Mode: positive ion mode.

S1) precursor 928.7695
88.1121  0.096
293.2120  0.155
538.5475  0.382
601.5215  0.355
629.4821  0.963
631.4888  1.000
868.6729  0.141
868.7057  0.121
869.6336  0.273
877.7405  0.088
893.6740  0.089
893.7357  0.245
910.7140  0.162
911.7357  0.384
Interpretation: Precursor loses H2O + NH3 to 893.7357. Low-mass fragments fit 88.1121 C5H14N+. RT 529 s.

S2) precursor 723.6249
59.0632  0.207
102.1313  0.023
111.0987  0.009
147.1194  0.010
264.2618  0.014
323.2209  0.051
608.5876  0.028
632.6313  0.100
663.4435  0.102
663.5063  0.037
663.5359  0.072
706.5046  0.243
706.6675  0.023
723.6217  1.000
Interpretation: Tentative composition C43H83N2O6+. Another ion of the same compound would help confirm this. RT 534 s.

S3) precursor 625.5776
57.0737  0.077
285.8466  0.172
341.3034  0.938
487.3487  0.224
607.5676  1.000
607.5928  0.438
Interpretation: Tentative composition C39H77O5+. RT 536 s.

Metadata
Organism or sample type: Homo sapiens
Material: plasma
Clinical group: metabolic syndrome
Time: visit 1
Dataset: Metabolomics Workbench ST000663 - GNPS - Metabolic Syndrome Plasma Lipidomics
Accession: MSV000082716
